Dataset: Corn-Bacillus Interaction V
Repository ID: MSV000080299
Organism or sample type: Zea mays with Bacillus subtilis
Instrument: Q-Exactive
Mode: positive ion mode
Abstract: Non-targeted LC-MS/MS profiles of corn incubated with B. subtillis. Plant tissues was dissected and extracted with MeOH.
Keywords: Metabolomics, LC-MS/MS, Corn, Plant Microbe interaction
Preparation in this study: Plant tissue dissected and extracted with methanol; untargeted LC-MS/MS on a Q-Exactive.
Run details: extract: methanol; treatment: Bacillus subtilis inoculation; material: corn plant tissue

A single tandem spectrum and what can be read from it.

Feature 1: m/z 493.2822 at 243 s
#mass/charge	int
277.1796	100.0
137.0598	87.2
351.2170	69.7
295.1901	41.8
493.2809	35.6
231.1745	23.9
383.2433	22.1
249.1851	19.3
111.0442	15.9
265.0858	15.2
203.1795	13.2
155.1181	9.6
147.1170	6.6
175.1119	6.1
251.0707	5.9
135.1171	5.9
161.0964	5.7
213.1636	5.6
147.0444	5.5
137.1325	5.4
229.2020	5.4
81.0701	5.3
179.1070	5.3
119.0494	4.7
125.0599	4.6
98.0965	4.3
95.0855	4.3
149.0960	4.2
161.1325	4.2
Tentatively O=C1C2c3cc(ccc3OC2c2ccc(O)cc2)C2CC(O)=NCCCN1CCCCNCCCN2 or a related isomer (C28H36N4O4, [M+H]+). Likely class: 2-arylbenzofuran flavonoids. This scan alone may not settle the call. (p = 0.51).
Peak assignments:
- 493.2809: C28H37N4O4+ (precursor)
- 383.2433: C22H31N4O2+
- 351.2170: C21H27N4O+
- 277.1796: C17H25O3+
- 265.0858: C17H13O3+
- 251.0707: C16H11O3+
- 249.1851: C16H25O2+
- 231.1745: C16H23O+
- 229.2020: C11H25N4O+
- 213.1636: C16H21+
- 203.1795: C15H23+
- 179.1070: C11H15O2+
- 175.1119: C12H15O+
- 161.1325: C12H17+
- 161.0964: C11H13O+
- 155.1181: C8H15N2O+
- 149.0960: C10H13O+
- 147.1170: C11H15+
- 147.0444: C9H7O2+
- 137.1325: C10H17+
- 137.0598: C8H9O2+
- 135.1171: C10H15+
- 125.0599: C7H9O2+
- 119.0494: C8H7O+
- 111.0442: C6H7O2+
- 98.0965: C6H12N+
- 95.0855: C7H11+
- 81.0701: C6H9+
Structure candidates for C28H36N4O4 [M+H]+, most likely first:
- O=C1C2c3cc(ccc3OC2c2ccc(O)cc2)C2CC(O)=NCCCN1CCCCNCCCN2 (30%)
- O=C1CC2NCCCCNCCCN(CCCN1)C(=O)C1c3cc2ccc3OC1c1ccc(O)cc1 (7%)
- O=C1CC2NCCCNCCCCN(CCCN1)C(=O)C=Cc1ccc(O)c(c1)Oc1ccc2cc1 (6%)
- O=C1CC2NCCCNCCCCN(CCCN1)C(=O)C1c3c(cccc32)OC1c1ccc(O)cc1 (5%)
- other (52%)
